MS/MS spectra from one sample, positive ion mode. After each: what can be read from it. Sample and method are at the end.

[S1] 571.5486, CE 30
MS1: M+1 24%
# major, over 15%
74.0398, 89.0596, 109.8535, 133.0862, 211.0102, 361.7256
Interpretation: Best ion formula, uncertain: C35H72NO4+. The selected precursor is its M+1 isotope peak. (p = 0.77). Retention time: 16.6 min.

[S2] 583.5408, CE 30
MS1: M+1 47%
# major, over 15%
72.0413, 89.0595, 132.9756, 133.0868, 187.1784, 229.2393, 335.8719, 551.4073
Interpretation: Best ion formula, uncertain: C35H71N2O4+. Another ion of the same compound would help confirm this. Retention time: 16.6 min.

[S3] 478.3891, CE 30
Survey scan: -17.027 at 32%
# major, over 15%
88.1119 [C5H14N+]
# minor, up to 15%
59.0605, 66.3193, 112.4605, 118.7897, 209.5423, 291.4663
Interpretation: Best ion formula, uncertain: C29H52NO4+. (p = 0.76). Retention time: 16.6 min.

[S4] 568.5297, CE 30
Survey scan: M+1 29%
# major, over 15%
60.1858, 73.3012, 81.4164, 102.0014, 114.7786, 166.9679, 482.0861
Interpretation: Best ion formula, uncertain: C35H70NO4+. Another ion of the same compound would help confirm this. Some main peaks are unassigned, so the spectrum may be mixed. Retention time: 16.6 min.

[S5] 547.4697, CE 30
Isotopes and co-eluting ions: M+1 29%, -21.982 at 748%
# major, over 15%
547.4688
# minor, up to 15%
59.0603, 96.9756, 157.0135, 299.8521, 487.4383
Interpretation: Composition C33H64NaO4+; not identified further. Another ion of the same compound would help confirm this. Retention time: 16.6 min.

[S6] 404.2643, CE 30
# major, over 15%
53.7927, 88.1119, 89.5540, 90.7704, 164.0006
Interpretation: Best ion formula, uncertain: C20H38NO7+. A better scan would help confirm this. Some main peaks are unassigned, so the spectrum may be mixed. The spectrum may be mixed. Retention time: 16.6 min.

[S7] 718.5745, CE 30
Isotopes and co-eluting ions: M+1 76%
# major, over 15%
85.1013 [C6H13+], 215.4586, 577.5545 [C38H73O3+ (C2H8NO4P lost)]
Interpretation: Best ion formula, uncertain: C40H81NO7P+. (p = 0.86). Retention time: 16.6 min.

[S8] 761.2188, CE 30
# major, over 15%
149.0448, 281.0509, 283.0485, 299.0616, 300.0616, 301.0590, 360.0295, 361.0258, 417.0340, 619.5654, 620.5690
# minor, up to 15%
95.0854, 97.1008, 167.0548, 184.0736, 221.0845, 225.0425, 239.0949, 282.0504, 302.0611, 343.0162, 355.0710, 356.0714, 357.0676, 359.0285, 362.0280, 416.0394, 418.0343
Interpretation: Fragments with one fitting formula: 97.1008 C7H13+, 95.0854 C7H11+. The spectrum may be mixed. Retention time: 16.6 min.

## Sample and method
Acquired on: Thermo Orbitrap ID-X Tribrid
This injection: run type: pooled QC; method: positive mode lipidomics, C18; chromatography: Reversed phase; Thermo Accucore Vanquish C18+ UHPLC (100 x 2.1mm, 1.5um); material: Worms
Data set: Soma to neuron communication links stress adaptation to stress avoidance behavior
